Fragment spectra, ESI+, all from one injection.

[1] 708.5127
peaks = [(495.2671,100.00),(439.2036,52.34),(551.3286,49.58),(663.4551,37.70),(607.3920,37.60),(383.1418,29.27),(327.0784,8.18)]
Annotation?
Likely siloxane background ion. A better scan would help confirm this. Confidence 0.93. Eluted at 11.6 min.

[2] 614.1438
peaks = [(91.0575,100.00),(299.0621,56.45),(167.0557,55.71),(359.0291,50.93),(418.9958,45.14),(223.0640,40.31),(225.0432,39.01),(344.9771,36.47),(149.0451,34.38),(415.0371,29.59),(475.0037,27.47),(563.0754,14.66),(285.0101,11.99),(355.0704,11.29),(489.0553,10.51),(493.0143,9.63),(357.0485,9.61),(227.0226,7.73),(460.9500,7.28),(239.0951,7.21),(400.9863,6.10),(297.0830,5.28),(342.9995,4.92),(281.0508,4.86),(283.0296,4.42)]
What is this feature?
Likely siloxane background ion. Confidence 0.95. Eluted at 11.6 min.

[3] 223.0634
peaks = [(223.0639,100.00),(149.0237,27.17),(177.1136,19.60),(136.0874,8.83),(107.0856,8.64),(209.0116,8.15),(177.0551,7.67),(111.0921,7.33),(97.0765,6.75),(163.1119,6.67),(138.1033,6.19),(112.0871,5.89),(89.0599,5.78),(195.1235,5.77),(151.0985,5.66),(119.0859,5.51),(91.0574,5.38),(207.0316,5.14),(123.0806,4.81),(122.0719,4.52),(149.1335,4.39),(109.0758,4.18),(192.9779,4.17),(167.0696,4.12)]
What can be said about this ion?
Small ions: 136.0874 C7H10N3+, 122.0719 C6H8N3+, 119.0859 C9H11+, 111.0921 C6H11N2+, 109.0758 C6H9N2+, 107.0856 C8H11+, 97.0765 C5H9N2+, 89.0599 C4H9O2+. Eluted at 11.6 min.

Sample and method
Source given for the study: environmental samples
Mass spectrometer: Q Exactive
Study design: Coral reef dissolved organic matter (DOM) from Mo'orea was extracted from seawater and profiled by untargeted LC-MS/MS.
Material: seawater DOM (PPL extract)
Setting: coral reef, Mo'orea
Method: Q Exactive LC-MS/MS, PPL extract
Study: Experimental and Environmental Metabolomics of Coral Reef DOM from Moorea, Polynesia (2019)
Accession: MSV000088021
